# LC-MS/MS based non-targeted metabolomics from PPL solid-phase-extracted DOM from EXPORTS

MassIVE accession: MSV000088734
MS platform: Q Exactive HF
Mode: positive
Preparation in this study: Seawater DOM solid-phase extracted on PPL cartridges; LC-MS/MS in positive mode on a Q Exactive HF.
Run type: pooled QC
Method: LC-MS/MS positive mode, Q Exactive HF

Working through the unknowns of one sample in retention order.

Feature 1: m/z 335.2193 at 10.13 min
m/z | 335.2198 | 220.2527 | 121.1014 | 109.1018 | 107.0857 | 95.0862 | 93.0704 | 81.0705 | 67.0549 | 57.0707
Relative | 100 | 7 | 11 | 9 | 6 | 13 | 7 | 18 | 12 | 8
assignment | precursor | - | C9H13+ | C8H13+ | C8H11+ | C7H11+ | C7H9+ | C6H9+ | C5H7+ | C4H9+
-> Likely formula C18H32O4 ([M+Na]+, ion C18H32NaO4+). (p = 0.80)

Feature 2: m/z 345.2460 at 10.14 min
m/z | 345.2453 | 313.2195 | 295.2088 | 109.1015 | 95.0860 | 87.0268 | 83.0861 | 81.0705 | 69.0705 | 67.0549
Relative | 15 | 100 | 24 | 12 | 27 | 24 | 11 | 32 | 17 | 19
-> Mass differences fit CH4O to 313.2195. Low-mass fragments fit 109.1015 C8H13+, 95.0860 C7H11+, 83.0861 C6H11+, 81.0705 C6H9+, 69.0705 C5H9+, 67.0549 C5H7+.

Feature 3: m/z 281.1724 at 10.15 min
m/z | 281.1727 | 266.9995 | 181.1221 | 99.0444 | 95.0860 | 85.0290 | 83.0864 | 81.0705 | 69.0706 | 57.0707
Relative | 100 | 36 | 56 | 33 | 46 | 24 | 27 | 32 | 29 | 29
assignment | precursor | - | C11H17O2+ loss of C3H9NaO2 | C5H7O2+ loss of C9H19NaO2 | C7H11+ loss of C7H15NaO4 | C4H5O2+ loss of C10H21NaO2 | C6H11+ loss of C8H15NaO4 | C6H9+ | C5H9+ | C4H9+
-> Best ion formula, uncertain: C14H26NaO4+. This spectrum alone may not be enough to confirm it. (p = 0.68)

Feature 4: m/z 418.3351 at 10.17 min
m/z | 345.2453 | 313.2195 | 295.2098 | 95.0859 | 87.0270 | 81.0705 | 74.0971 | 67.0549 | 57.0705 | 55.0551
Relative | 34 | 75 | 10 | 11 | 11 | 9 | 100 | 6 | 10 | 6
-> Low-mass fragments fit 95.0859 C7H11+, 81.0705 C6H9+, 74.0971 C4H12N+, 67.0549 C5H7+, 57.0705 C4H9+.

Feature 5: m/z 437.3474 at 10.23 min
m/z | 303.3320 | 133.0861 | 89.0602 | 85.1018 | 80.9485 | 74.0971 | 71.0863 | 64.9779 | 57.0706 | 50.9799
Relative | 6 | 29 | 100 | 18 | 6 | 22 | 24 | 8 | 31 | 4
assignment | - | C6H13O3+ | C4H9O2+ | C6H13+ | - | - | C5H11+ | - | C4H9+ | -
-> [M+H]+ of C23H48O7; a weak lead is CCCCCCCCCCCOCCOCCOCCOCCOCCOCCO or something close to it. Class: Organooxygen compounds. (p = 0.57).
Candidates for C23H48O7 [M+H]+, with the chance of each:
- 57% CCCCCCCCCCCOCCOCCOCCOCCOCCOCCO
- 43% none of these

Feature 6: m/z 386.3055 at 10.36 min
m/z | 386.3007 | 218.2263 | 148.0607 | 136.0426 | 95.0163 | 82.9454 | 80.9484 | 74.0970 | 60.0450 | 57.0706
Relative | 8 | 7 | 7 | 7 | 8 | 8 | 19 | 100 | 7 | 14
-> Tentative formulas, best first: C25H40NO2+ (28% of fragment height). Low-mass fragments fit 148.0607 C5H10NO4+, 74.0970 C4H12N+, 60.0450 C2H6NO+.

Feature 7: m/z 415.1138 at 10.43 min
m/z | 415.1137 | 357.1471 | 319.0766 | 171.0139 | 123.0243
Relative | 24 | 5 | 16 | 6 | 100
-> Likely formula C26H16F2O3 ([M+H]+, ion C26H17F2O3+). Class: Benzene and substituted derivatives. (p = 0.83).
Candidates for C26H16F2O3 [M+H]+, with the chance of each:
- 46% O=C(c1ccc(F)cc1)c1ccc(Oc2ccc(C(=O)c3ccc(F)cc3)cc2)cc1
- 7% O=C(c1ccc(Oc2ccc(C(=O)c3ccccc3F)cc2)cc1)c1ccccc1F
- 6% O=C(c1ccc(Oc2ccc(C(=O)c3cccc(F)c3)cc2)cc1)c1cccc(F)c1
- 41% none of these

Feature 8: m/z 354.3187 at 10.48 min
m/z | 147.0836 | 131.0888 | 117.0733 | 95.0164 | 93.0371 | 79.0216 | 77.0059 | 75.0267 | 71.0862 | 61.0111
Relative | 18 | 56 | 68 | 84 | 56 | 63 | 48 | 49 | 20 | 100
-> Low-mass fragments fit 71.0862 C5H11+.
